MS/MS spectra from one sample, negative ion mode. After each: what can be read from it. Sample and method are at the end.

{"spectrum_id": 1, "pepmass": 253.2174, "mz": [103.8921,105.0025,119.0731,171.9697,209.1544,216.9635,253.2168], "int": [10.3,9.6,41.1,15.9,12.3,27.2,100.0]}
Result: Ion formula probably C16H29O2-. RT = 7.1 min CE 77.

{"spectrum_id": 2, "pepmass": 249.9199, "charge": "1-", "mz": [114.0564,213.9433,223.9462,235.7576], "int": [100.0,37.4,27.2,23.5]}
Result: Likely inorganic or metal-containing ion. (p = 0.65). RT = 7.1 min CE 77.

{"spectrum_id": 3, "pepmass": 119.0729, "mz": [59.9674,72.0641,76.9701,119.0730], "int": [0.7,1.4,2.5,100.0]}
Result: Likely inorganic or metal-containing ion. This scan alone may not settle the call. (p = 0.78). RT = 7.1 min CE 77.

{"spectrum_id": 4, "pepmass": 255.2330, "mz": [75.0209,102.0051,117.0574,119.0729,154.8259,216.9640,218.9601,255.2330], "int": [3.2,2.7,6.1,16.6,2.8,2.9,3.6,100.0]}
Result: Ion formula probably C16H31O2-. RT = 7.1 min CE 77.

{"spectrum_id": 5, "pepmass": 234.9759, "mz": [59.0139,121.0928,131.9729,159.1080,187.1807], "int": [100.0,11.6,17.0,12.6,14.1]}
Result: Likely inorganic or metal-containing ion. This scan alone may not settle the call. (p = 0.78). RT = 7.2 min CE 77.

{"spectrum_id": 6, "pepmass": 201.0759, "mz": [59.0139,119.0730,157.0355], "int": [100.0,10.9,6.3], "ion": ["C2H3O2-","",""]}
Result: Ion formula probably C9H13O5-. (p = 0.60) The spectrum may be mixed. RT = 7.2 min CE 77.

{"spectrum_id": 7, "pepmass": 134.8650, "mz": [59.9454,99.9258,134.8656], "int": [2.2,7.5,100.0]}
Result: Likely inorganic or metal-containing ion. This scan alone may not settle the call. (p = 0.78) The spectrum may be mixed. RT = 7.2 min CE 77.

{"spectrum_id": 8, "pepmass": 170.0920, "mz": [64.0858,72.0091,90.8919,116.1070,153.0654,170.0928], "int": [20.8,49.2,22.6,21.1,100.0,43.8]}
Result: Precursor loses NH3 to 153.0654. No formula scored well. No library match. RT = 7.2 min CE 77.

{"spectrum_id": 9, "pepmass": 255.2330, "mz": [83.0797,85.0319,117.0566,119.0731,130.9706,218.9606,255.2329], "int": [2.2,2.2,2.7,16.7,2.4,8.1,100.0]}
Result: Ion formula probably C16H31O2-. RT = 7.2 min CE 77.

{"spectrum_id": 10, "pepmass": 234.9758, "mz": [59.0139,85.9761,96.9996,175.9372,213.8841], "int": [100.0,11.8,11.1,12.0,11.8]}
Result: Likely inorganic or metal-containing ion. This scan alone may not settle the call. (p = 0.78). RT = 7.2 min CE 77.

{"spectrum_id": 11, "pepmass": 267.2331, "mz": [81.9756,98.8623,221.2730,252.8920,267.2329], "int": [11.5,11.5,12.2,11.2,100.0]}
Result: Ion formula probably C17H31O2-. RT = 7.2 min CE 77.

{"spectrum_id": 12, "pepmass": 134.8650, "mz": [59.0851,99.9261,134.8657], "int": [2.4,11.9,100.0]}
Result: Likely inorganic or metal-containing ion. This scan alone may not settle the call. (p = 0.78) The spectrum may be mixed. RT = 7.2 min CE 77.

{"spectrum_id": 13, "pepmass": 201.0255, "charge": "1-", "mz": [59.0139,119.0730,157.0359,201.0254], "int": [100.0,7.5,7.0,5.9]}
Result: Formula candidates: C5H13O4S2- (score 0.11, explains 53%). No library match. RT = 7.2 min CE 77.

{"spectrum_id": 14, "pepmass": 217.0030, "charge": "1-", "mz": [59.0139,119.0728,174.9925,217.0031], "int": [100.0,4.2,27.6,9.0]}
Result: Precursor loses C2H2O to 174.9925. Formula candidates: C4H11O6P2- (score 0.16, explains 77%). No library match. RT = 7.2 min CE 77.

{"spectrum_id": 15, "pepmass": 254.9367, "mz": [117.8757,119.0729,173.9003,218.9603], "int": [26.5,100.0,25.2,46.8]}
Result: Likely inorganic or metal-containing ion. (p = 0.65) The spectrum may be mixed. RT = 7.3 min CE 77.

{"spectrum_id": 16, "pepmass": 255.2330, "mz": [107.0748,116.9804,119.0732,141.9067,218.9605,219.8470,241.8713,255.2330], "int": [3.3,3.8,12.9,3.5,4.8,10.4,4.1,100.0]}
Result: Ion formula probably C16H31O2-. RT = 7.3 min CE 77.

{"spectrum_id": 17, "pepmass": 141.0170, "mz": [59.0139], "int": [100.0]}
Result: Reads as salt cluster ion (C4H6O4Na-). This scan alone may not settle the call. (p = 0.95). RT = 7.3 min CE 77.

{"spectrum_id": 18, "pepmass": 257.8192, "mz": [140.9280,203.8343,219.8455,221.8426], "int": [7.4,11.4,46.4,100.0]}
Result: Likely inorganic or metal-containing ion. (p = 0.80). RT = 7.3 min CE 77.

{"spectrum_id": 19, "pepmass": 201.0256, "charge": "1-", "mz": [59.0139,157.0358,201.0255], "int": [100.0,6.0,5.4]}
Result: Formula candidates: C5H13O4S2- (score 0.17, explains 58%). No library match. RT = 7.3 min CE 77.

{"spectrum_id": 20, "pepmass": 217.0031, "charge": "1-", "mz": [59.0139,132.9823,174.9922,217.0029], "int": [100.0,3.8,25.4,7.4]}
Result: Precursor loses C2H2O to 174.9922. Formula candidates: C4H11O6P2- (score 0.13, explains 52%). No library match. RT = 7.3 min CE 77.

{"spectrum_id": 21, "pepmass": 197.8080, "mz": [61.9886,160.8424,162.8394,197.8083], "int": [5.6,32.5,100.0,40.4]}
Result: Likely inorganic or metal-containing ion. This scan alone may not settle the call. (p = 0.74). RT = 7.3 min CE 77.

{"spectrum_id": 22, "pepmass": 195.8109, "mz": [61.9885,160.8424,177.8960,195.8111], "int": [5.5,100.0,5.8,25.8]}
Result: Likely inorganic or metal-containing ion. (p = 0.65). RT = 7.3 min CE 77.

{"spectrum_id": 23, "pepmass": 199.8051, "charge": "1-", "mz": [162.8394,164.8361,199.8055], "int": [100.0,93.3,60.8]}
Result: Likely inorganic or metal-containing ion. This scan alone may not settle the call. (p = 0.78). RT = 7.3 min CE 77.

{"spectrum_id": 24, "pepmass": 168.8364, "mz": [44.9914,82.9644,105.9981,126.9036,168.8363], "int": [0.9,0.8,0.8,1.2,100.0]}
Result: Likely inorganic or metal-containing ion. This scan alone may not settle the call. (p = 0.78). RT = 7.3 min CE 77.

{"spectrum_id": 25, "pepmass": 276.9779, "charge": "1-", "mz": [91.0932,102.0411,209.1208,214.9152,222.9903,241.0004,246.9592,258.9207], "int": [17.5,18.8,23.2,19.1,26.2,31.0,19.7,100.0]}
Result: Likely inorganic or metal-containing ion. This scan alone may not settle the call. (p = 0.78). RT = 7.3 min CE 77.

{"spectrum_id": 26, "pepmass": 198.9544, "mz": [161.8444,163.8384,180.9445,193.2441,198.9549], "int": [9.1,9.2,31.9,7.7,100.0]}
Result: Likely inorganic or metal-containing ion. (p = 0.65). RT = 7.3 min CE 77.

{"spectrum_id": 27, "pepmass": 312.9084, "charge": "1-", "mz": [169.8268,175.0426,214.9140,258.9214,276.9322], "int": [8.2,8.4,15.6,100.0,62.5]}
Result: Reads as silver adduct ion (AgC8H4N3O2S-). (p = 0.55). RT = 7.3 min CE 77.

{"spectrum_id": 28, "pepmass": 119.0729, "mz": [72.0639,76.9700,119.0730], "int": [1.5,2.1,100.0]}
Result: Likely inorganic or metal-containing ion. This scan alone may not settle the call. (p = 0.78). RT = 7.4 min CE 77.

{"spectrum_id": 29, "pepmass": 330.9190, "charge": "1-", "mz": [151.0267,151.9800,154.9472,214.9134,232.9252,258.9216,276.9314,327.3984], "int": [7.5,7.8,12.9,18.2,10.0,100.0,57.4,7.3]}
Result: Likely inorganic or metal-containing ion. (p = 0.80). RT = 7.4 min CE 77.

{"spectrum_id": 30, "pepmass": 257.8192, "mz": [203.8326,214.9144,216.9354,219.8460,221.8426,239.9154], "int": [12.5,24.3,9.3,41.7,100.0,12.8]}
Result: Likely inorganic or metal-containing ion. (p = 0.80). RT = 7.4 min CE 77.

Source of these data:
MS platform: Thermo Orbitrap Exploris 240
Run type: pooled QC
Run details: material: Bacterial cells
Dataset: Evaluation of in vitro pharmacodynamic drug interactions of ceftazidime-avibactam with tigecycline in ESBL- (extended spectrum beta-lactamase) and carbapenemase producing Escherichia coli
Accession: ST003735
